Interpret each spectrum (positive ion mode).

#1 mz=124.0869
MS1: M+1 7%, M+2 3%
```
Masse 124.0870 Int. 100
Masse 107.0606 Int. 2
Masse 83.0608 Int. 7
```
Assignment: Composition C6H10N3+; not identified further. A better scan would help confirm this. (p = 0.98). Eluted at 0.0 min. CE 30.
Peak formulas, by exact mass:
83.0608 C4H7N2+ (C2H3N lost)
107.0606 C6H7N2+ (NH3 lost)
124.0870 C6H10N3+ precursor

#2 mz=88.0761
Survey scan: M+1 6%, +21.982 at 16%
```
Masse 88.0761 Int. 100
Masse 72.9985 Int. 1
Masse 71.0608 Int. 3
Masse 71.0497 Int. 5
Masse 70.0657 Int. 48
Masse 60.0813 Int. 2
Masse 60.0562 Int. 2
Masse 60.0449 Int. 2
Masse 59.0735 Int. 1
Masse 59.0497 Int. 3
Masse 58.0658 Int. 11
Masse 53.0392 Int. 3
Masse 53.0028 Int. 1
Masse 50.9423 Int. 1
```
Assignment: C4H10NO+; most likely C4H9NO as [M+H]+. No structure assigned. (p = 0.80). Eluted at 0.1 min. CE 30.
Ranked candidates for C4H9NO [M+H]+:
2-methylazetidin-2-ol, CC1(O)CCN1, p=0.04
3-aminobut-3-en-2-ol, C=C(N)C(C)O, p=0.04
1-imino-2-methylpropan-2-ol, CC(C)(O)C=N, p=0.03
other, p=0.89
Peak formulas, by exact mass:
53.0392 C4H5+ (H2O + NH3 lost)
58.0658 C3H8N+ (CH2O lost)
59.0497 C3H7O+ (CH3N lost)
70.0657 C4H8N+ (H2O lost)
71.0497 C4H7O+ (NH3 lost)
88.0761 C4H10NO+ precursor

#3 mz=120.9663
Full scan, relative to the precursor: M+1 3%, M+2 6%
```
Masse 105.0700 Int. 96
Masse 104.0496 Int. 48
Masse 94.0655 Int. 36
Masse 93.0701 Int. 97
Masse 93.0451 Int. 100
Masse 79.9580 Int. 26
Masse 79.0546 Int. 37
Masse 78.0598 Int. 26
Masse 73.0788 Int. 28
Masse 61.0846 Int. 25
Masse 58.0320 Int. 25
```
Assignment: No formula scored well. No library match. Eluted at 0.1 min. CE 30.

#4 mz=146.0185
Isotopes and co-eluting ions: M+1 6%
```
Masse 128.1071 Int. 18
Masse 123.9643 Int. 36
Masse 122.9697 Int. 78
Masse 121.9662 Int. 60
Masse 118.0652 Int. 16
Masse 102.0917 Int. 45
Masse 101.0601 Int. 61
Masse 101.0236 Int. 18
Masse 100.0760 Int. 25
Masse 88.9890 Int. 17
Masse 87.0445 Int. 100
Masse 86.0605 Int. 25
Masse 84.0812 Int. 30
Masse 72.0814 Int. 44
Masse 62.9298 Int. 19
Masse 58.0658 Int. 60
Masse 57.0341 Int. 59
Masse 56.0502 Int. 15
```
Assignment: No formula scored well. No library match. Eluted at 0.1 min. CE 30.

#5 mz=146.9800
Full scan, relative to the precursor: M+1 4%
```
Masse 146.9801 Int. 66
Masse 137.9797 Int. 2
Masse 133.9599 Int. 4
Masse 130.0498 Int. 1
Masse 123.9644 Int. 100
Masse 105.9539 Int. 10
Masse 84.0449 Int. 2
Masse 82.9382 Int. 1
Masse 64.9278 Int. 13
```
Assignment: Reads as magnesium adduct ion (MgC2H4N2O2Cl+). (p = 0.69). Eluted at 0.1 min. CE 30.

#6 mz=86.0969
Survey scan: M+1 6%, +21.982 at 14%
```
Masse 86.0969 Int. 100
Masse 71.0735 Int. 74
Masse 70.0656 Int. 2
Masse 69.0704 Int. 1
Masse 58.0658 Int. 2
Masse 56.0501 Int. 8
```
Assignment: Best ion formula, uncertain: C5H12N+. (p = 0.84). Eluted at 0.2 min. CE 30.
Ranked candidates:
n,n,n-trimethylethenaminium, C=C[N+](C)(C)C as [M]+, p=0.17
diethyl(methanidylidene)azanium, [CH-]=[N+](CC)CC as [M+H]+, p=0.07
N-ethenyl-N-methylethanamine, C=CN(C)CC as [M+H]+, p=0.03
other, p=0.73
Peak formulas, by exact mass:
56.0501 C3H6N+ (C2H6 lost)
86.0969 C5H12N+ precursor

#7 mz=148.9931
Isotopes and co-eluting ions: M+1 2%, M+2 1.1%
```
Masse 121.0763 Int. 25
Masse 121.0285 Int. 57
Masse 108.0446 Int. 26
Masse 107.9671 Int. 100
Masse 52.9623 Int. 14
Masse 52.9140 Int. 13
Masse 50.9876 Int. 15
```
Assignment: No formula scored well. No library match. Eluted at 0.2 min. CE 30.

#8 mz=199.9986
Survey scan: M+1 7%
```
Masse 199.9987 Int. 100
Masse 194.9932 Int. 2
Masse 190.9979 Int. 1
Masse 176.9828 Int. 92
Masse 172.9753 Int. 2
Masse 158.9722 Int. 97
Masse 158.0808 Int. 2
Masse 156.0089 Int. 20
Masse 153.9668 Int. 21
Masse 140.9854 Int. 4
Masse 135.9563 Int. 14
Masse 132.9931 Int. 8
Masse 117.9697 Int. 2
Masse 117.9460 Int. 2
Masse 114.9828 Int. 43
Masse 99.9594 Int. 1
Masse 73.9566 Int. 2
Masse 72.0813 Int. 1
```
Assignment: Likely inorganic or metal-containing ion. (p = 0.80). Eluted at 0.3 min. CE 30.

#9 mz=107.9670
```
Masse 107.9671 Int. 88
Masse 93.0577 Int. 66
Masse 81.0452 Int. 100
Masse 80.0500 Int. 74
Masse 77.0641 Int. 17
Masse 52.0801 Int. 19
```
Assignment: No formula scored well. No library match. Eluted at 0.3 min. CE 30.

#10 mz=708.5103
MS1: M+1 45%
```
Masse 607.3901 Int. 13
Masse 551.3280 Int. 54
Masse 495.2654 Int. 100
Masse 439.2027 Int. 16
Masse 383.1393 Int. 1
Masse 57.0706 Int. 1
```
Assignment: Candidate ion formulas, none certain: C44H71NO4P+ 0.34. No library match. Eluted at 0.4 min. CE 30.

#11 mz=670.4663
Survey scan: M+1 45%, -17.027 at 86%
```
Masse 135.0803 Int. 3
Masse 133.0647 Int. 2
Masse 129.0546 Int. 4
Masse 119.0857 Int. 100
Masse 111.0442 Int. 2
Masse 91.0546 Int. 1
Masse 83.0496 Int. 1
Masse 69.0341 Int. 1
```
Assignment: Best ion formula, uncertain: C40H64NO7+. (p = 0.77). Eluted at 0.5 min. CE 30.
Peak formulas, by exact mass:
119.0857 C9H11+

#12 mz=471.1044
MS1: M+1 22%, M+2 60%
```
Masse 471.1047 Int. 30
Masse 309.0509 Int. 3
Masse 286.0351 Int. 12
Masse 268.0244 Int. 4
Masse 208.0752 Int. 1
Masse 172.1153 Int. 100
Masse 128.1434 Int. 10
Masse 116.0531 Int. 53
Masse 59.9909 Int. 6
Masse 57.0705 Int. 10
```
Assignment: Reads as aluminium adduct ion (AlC17H25O12Na+). (p = 0.61). Eluted at 0.5 min. CE 30.

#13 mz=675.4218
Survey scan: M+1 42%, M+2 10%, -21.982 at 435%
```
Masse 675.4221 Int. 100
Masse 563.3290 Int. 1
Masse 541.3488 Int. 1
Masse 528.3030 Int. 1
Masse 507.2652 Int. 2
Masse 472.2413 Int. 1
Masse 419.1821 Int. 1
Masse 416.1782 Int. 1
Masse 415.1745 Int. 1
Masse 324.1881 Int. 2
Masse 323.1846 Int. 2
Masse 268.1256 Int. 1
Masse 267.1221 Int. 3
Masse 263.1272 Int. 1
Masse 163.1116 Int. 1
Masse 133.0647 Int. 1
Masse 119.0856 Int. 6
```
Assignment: Best ion formula, uncertain: C40H60NaO7+. This ion alone may not settle the call. (p = 0.75). Eluted at 0.5 min. CE 30.
Peak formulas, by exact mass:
119.0856 C9H11+
133.0647 C9H9O+
163.1116 C11H15O+
263.1272 C15H19O4+
267.1221 C14H19O5+
268.1256 C21H16+•
324.1881 C25H24+•
415.1745 C23H27O7+
675.4221 C40H60NaO7+ precursor

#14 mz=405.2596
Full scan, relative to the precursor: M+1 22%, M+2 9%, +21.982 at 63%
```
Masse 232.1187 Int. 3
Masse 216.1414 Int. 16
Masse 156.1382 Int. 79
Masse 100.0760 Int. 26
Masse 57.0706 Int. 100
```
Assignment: Small ions: 156.1382 C9H18NO+, 100.0760 C5H10NO+. No formula scored well. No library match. Eluted at 0.5 min. CE 30.

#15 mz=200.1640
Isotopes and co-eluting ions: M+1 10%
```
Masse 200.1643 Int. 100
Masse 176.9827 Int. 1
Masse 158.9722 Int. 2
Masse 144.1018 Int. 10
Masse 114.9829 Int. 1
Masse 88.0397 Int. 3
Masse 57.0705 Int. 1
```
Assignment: Precursor loses C4H8 to 144.1018. Candidate ion formulas, none certain: C11H22NO2+ 0.76. If C11H22NO2+: peaks explained: 144.1018 C7H14NO2+, 88.0397 C3H6NO2+, 57.0705 C4H9+. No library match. Eluted at 0.5 min. CE 30.

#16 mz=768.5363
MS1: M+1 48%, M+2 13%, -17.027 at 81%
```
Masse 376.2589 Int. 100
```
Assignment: Best ion formula, uncertain: C42H70N7O6+. This ion alone may not settle the call. (p = 0.79). Eluted at 0.5 min. CE 30.

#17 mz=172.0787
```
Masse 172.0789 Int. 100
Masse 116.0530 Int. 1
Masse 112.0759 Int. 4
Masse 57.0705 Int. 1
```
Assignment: C8H14NOS+; most likely C8H13NOS as [M+H]+. No structure assigned. (p = 0.89). Eluted at 0.5 min. CE 30.
Peak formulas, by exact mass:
57.0705 C4H9+ (C4H5NOS lost)
112.0759 C6H10NO+ (C2H4S lost)
116.0530 C5H10NS+ (C3H4O lost)
172.0789 C8H14NOS+ precursor

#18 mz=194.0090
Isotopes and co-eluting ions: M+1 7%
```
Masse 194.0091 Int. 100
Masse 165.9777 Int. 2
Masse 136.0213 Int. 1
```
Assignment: Composition C9H8NS2+; not identified further. This ion alone may not settle the call. (p = 0.98). Eluted at 0.5 min. CE 30.
Peak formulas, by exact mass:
136.0213 C7H6NS+ (C2H2S lost)
165.9777 C7H4NS2+ (C2H4 lost)
194.0091 C9H8NS2+ precursor

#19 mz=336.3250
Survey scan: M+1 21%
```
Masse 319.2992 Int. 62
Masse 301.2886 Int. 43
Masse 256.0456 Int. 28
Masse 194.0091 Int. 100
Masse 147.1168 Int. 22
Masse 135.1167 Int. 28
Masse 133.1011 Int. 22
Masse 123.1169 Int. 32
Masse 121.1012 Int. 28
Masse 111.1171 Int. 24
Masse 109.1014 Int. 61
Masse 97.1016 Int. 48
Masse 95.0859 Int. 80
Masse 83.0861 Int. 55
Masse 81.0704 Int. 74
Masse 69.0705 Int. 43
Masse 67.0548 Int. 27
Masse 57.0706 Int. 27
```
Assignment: Composition C22H42NO+; not identified further. (p = 0.99). Eluted at 0.5 min. CE 30.
Peak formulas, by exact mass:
57.0706 C4H9+
67.0548 C5H7+
69.0705 C5H9+
81.0704 C6H9+
83.0861 C6H11+
95.0859 C7H11+
97.1016 C7H13+
109.1014 C8H13+
111.1171 C8H15+
121.1012 C9H13+
123.1169 C9H15+
133.1011 C10H13+
135.1167 C10H15+
147.1168 C11H15+ (C11H27NO lost)
301.2886 C22H37+ (H2O + NH3 lost)
319.2992 C22H39O+ (NH3 lost)

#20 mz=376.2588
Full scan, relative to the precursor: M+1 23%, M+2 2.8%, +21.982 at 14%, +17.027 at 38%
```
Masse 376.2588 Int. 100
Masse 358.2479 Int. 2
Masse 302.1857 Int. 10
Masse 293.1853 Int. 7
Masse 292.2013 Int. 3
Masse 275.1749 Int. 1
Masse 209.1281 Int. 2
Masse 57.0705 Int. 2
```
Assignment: [M+H]+ of C21H33N3O3, probably CC(C)(C)C(=O)Nc1cc(NC(=O)C(C)(C)C)cc(NC(=O)C(C)(C)C)c1. Likely class: Benzene and substituted derivatives. (p = 0.76). Eluted at 0.5 min. CE 30.
Ranked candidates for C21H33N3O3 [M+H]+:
CC(C)(C)C(=O)Nc1cc(NC(=O)C(C)(C)C)cc(NC(=O)C(C)(C)C)c1, p=0.76
other, p=0.24
Peak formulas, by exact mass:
57.0705 C4H9+ (piece *C(C)(C)C)
209.1281 C11H17N2O2+ (C10H17NO lost)
275.1749 C16H23N2O2+ (piece *c1cc(NC(=O)C(C)(C)C)cc(NC(=O)C(C)(C)C)c1)
292.2013 C16H26N3O2+ (piece *Nc1cc(NC(=O)C(C)(C)C)cc(NC(=O)C(C)(C)C)c1)
293.1853 C16H25N2O3+ (C5H9N lost)
302.1857 C17H24N3O2+ (C4H10O lost)
376.2588 C21H34N3O3+ precursor

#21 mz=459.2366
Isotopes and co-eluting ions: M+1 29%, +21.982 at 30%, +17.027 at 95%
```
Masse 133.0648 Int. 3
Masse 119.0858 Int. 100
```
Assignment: Composition C26H35O7+; not identified further. (p = 0.96). Eluted at 0.5 min. CE 30.
Peak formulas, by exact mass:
119.0858 C9H11+

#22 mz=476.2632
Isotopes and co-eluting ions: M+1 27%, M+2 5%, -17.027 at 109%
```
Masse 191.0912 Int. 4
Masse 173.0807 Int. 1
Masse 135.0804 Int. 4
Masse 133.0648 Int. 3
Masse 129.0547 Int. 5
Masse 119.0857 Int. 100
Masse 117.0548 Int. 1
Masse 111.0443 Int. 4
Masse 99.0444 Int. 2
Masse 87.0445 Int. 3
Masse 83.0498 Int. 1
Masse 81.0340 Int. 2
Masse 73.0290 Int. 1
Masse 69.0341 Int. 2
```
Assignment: Best ion formula, uncertain: C26H38NO7+. (p = 0.61). Eluted at 0.5 min. CE 30.
Peak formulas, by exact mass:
119.0857 C9H11+
129.0547 C6H9O3+
135.0804 C9H11O+
191.0912 C8H15O5+

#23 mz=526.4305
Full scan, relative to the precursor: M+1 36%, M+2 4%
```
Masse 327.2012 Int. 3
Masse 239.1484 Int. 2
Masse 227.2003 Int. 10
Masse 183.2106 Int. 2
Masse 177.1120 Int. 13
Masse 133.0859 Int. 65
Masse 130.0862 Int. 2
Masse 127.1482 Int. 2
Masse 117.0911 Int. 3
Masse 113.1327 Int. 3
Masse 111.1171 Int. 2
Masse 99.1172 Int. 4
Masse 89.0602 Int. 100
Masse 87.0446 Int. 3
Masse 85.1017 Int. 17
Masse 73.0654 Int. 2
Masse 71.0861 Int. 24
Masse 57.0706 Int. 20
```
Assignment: [M+NH4]+ of C27H56O8; a weak lead is CCCCCCCCCCCCCOCCOCCOCCOCCOCCOCCOCCO or something close to it. Likely class: Organooxygen compounds. (p = 0.69). Eluted at 0.6 min. CE 30.
Ranked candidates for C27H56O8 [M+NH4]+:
CCCCCCCCCCCCCOCCOCCOCCOCCOCCOCCOCCO, p=0.69
CC(C)CCCCCCCCCCOCCOCCOCCOCCOCCOCCOCCO, p=0.04
other, p=0.27
Peak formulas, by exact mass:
57.0706 C4H9+
71.0861 C5H11+
85.1017 C6H13+
227.2003 C14H27O2+

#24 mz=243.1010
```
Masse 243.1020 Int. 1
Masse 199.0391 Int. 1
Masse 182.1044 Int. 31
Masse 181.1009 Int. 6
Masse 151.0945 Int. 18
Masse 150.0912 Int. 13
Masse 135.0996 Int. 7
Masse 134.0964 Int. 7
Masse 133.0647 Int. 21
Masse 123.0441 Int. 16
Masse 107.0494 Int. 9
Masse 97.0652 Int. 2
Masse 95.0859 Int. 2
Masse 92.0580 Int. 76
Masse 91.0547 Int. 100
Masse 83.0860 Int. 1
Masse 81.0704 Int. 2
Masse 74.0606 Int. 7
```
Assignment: Best ion formula, uncertain: C15H15O3+. The spectrum may be mixed. Eluted at 0.6 min. CE 30.

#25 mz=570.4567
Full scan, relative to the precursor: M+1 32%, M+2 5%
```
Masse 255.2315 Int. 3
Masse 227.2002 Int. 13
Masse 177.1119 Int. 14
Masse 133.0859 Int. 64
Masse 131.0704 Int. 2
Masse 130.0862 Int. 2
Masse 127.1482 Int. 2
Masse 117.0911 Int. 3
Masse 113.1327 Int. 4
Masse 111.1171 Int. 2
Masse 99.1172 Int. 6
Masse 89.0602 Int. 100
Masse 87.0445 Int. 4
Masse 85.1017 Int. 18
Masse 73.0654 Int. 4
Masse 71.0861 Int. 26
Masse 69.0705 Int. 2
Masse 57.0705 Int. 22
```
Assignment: [M+NH4]+ of C29H60O9; a weak lead is CCCCCCCCCCCCCOCCOCCOCCOCCOCCOCCOCCOCCO or something close to it. Likely class: Organooxygen compounds. (p = 0.52). Eluted at 0.6 min. CE 30.
Ranked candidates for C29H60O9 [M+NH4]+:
CCCCCCCCCCCCCOCCOCCOCCOCCOCCOCCOCCOCCO, p=0.41
CC(C)CCCCCCCCCCOCCOCCOCCOCCOCCOCCOCCOCCO, p=0.10
other, p=0.49
Peak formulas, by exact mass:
57.0705 C4H9+
71.0861 C5H11+
85.1017 C6H13+
87.0445 C4H7O2+
89.0602 C4H9O2+
99.1172 C7H15+
133.0859 C6H13O3+
177.1119 C8H17O4+
227.2002 C14H27O2+

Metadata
Organism or sample type: Mus musculus
Instrument: Thermo Q Exactive HF-X Orbitrap
Extract: acetonitrile/methanol/water 4/4/2
Treatment: fed (control)
Genotype: wild type
Material: Liver
Method: HILIC positive mode
Sample: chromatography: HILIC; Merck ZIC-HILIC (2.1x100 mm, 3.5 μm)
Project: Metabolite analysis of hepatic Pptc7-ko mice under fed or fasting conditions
